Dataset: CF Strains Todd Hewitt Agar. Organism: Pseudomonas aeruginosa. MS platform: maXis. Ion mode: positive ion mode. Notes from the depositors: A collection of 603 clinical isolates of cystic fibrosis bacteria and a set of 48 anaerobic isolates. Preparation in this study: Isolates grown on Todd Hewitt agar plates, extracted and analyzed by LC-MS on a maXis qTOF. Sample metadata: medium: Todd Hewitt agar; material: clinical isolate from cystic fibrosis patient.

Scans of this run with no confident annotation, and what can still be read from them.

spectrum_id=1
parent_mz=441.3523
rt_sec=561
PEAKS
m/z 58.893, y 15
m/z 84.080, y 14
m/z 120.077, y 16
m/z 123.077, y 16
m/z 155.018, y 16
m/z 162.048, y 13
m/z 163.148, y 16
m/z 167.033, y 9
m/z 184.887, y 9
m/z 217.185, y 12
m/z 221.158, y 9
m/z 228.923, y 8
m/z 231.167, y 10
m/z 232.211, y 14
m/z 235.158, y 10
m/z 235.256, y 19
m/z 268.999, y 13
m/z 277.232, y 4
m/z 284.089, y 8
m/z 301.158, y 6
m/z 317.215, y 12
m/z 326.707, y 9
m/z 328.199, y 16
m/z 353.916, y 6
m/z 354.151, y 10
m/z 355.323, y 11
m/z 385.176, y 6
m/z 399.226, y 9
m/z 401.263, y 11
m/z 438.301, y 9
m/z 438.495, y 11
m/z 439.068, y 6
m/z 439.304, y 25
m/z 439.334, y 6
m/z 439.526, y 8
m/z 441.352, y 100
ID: Small ions: 163.148 C12H19+, 84.080 C5H10N+. Often a marker: 84.080 (lysine or pipecolate immonium); isomers are possible.

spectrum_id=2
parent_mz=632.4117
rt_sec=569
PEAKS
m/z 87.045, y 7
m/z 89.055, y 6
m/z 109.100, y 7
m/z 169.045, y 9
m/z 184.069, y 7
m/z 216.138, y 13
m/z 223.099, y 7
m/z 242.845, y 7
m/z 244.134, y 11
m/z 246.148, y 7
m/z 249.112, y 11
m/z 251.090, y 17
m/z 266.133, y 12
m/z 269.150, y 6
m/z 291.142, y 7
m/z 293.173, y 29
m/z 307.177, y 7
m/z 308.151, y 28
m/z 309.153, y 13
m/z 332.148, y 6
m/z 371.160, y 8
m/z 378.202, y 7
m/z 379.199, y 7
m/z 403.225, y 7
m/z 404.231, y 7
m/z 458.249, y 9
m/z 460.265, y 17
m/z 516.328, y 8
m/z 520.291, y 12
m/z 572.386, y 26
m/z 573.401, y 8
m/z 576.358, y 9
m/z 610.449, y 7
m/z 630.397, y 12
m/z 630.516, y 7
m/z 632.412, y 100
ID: Precursor loses C2H4O2 to 572.386. Small ions: 87.045 C4H7O2+.

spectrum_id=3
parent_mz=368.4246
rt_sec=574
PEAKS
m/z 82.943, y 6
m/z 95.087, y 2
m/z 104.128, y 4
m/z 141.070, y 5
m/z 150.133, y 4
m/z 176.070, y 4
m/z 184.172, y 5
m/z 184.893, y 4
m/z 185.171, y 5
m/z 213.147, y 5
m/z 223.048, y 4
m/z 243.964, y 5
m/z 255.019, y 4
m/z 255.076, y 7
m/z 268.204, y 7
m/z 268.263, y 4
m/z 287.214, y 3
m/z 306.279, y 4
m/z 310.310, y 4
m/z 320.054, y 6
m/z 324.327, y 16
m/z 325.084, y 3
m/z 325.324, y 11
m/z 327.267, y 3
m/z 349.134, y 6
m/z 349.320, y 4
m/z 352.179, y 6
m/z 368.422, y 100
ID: Best ion formula, uncertain: C25H54N+. A better scan would help confirm this.

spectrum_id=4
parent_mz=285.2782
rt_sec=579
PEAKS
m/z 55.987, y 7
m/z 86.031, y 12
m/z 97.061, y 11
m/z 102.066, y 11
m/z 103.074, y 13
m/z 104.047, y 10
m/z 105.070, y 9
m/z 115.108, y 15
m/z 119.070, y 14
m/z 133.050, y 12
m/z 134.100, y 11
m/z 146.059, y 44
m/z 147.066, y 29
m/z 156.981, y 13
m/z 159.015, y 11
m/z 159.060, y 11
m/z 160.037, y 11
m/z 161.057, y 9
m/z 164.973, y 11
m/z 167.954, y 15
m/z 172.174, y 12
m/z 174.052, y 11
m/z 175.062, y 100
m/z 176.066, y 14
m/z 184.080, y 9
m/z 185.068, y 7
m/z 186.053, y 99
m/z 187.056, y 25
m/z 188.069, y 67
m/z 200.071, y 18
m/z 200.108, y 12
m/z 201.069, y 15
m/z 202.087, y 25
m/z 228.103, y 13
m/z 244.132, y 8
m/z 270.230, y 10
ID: Unassigned.

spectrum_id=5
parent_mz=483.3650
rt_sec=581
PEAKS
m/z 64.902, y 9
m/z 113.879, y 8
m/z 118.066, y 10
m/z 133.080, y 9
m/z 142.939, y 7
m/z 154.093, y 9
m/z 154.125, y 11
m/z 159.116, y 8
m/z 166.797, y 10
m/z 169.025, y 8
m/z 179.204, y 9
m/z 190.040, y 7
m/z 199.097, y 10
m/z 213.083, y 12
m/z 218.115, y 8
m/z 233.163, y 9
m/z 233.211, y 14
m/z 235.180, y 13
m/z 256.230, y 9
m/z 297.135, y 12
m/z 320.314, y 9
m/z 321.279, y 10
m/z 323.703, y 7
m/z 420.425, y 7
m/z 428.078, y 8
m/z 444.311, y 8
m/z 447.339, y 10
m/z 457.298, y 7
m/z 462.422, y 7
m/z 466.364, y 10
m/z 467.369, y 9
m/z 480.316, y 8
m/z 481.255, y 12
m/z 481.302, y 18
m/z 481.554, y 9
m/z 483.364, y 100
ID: Best ion formula, uncertain: C26H52NaO6+. This ion alone may not settle the call.

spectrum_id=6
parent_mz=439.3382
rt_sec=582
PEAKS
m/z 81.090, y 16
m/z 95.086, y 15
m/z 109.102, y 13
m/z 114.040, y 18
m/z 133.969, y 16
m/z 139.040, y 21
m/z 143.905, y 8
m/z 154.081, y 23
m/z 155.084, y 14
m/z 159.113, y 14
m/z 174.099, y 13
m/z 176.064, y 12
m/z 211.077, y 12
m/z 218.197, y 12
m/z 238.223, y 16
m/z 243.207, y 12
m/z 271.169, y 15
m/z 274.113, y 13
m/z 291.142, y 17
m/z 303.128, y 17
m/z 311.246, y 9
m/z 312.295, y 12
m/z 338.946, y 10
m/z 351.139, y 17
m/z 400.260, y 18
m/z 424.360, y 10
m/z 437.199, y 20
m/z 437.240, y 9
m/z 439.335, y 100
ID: Best ion formula, uncertain: C24H48NaO5+. This ion alone may not settle the call.

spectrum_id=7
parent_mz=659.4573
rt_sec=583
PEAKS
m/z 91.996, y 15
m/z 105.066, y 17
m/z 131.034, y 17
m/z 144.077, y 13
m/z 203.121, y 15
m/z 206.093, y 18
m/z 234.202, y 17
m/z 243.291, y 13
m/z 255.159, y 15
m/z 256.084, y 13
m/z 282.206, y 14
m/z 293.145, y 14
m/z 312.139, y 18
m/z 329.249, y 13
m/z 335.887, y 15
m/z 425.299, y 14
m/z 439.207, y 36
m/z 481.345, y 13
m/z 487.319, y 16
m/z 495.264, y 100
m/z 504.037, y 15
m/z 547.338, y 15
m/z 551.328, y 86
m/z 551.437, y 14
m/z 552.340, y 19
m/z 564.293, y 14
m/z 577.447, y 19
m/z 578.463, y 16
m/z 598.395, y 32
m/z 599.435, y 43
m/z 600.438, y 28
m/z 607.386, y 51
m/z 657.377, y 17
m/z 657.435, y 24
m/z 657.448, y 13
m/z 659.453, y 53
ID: Precursor loses C2H4O2 to 599.435. Best ion formula, uncertain: C36H64N2NaO7+. A better scan would help confirm this.

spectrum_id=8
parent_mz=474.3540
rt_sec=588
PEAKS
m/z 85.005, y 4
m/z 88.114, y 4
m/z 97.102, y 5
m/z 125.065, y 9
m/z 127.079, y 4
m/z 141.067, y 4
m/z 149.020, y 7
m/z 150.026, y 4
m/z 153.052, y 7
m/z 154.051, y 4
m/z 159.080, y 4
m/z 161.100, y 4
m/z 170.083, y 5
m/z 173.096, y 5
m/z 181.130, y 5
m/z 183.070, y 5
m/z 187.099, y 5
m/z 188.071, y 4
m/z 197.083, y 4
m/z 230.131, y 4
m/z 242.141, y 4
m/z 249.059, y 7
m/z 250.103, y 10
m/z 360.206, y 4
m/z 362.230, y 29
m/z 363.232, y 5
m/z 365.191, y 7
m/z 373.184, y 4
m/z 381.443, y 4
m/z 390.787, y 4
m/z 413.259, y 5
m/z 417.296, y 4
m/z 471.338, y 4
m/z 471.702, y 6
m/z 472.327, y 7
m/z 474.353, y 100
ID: Best ion formula, uncertain: C29H48NO4+. A better scan would help confirm this.

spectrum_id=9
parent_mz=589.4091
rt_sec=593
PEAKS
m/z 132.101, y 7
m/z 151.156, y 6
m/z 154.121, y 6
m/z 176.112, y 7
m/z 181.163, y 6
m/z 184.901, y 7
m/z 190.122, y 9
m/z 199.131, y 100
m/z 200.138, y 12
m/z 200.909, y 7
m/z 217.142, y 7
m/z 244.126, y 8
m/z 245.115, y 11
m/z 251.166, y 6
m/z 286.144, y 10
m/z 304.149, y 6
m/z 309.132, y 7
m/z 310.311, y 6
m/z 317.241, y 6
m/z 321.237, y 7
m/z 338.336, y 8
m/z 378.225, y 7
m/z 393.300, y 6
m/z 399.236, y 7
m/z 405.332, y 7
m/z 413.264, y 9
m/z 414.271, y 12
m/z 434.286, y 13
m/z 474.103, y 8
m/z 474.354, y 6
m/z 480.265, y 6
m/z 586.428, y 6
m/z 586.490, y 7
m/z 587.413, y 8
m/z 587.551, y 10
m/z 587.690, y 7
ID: Peaks explained: 309.132 C16H21O6+, 245.115 C15H17O3+, 199.131 C11H19O3+. Best ion formula, uncertain: C35H57O7+.

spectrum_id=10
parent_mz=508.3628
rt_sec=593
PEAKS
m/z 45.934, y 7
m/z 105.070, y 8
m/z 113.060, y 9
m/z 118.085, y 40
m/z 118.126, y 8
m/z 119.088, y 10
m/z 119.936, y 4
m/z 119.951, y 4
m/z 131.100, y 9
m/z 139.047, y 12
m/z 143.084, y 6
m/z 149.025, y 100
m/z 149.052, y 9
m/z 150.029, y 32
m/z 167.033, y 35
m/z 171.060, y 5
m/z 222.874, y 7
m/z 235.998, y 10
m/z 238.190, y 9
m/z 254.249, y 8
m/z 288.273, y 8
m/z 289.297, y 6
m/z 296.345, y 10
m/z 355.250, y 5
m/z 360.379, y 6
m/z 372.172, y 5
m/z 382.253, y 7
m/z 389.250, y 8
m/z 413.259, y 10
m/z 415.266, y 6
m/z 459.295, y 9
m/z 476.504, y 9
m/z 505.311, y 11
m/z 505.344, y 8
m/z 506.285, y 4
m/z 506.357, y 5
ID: Small ions: 118.085 C5H12NO2+, 105.070 C8H9+.

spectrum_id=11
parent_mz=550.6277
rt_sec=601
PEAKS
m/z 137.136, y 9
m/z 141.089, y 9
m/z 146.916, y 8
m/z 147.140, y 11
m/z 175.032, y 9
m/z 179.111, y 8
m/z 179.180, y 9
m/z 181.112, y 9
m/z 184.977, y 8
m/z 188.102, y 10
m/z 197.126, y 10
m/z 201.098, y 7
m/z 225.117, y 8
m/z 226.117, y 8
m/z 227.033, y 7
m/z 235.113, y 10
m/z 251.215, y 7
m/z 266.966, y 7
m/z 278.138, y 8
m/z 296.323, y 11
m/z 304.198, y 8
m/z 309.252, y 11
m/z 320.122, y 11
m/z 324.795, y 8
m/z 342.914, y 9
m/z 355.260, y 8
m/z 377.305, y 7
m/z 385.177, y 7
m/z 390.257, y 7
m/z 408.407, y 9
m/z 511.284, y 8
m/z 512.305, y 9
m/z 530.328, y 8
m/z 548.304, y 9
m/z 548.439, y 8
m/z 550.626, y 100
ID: Best ion formula, uncertain: C38H80N+.

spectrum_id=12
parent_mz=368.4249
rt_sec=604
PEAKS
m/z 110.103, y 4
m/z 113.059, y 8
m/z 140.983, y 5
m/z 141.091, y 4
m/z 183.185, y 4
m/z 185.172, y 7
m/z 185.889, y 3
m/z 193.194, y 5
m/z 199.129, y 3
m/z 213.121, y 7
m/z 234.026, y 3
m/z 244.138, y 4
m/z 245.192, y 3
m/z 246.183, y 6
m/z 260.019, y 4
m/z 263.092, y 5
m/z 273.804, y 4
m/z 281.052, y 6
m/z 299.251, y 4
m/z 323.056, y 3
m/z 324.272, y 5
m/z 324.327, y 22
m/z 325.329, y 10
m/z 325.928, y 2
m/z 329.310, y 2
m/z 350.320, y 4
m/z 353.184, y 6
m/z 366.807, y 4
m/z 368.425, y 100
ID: Best ion formula, uncertain: C25H54N+.

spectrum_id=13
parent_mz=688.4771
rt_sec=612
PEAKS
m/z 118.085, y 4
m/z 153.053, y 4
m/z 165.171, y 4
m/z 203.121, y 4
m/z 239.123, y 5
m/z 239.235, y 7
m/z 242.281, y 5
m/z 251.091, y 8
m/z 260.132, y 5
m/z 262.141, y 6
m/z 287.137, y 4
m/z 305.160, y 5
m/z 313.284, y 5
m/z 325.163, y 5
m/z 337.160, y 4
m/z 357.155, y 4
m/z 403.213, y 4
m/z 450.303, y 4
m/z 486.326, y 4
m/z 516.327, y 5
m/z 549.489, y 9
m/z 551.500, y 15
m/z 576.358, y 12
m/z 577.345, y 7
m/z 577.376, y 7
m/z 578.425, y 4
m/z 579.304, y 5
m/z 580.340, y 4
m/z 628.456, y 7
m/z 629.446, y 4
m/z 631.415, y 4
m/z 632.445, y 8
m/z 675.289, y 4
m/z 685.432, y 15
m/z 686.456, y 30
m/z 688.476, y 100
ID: Precursor loses C2H4O2 to 628.456. Small ions: 118.085 C5H12NO2+.

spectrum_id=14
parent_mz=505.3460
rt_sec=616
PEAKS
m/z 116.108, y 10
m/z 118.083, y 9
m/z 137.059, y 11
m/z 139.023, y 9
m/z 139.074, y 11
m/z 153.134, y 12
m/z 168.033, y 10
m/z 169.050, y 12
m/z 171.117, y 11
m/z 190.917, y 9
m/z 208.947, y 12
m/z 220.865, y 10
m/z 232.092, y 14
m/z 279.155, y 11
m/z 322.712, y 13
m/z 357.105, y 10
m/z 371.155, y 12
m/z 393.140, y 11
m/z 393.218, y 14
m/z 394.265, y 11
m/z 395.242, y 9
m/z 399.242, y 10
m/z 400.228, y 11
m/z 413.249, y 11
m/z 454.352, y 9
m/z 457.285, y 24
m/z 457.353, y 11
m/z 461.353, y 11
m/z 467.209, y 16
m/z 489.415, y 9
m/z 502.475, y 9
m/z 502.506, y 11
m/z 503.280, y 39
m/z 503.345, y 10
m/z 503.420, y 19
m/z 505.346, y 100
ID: Precursor loses CO2 to 461.353. Small ions: 171.117 C13H15+.

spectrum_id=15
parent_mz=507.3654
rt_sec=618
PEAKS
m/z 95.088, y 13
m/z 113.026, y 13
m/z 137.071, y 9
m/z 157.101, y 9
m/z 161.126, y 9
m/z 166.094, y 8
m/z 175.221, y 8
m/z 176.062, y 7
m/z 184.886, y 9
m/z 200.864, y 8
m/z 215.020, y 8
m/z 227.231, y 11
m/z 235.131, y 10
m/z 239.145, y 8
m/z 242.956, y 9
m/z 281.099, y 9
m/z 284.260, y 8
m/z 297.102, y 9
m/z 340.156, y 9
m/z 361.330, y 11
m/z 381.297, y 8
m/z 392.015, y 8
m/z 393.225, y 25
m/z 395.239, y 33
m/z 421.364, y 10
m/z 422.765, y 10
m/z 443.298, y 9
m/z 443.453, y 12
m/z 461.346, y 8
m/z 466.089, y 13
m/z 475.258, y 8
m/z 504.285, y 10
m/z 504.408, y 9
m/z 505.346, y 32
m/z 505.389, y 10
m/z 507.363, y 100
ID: Precursor loses C3H2O3 to 421.364. Small ions: 157.101 C12H13+.

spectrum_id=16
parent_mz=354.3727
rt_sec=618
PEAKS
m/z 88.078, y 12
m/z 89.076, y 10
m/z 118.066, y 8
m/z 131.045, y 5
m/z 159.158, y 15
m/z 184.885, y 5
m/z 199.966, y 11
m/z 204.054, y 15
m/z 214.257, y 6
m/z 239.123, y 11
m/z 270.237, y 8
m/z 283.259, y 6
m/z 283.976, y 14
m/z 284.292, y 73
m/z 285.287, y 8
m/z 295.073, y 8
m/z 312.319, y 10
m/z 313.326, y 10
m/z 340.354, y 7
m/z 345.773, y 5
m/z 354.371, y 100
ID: Assigned ions: 340.354 C22H46NO+, 284.292 C18H38NO+. Tentatively N-undecyldodecanamide, CCCCCCCCCCCNC(=O)CCCCCCCCCCC or a related isomer (C23H47NO, [M+H]+).
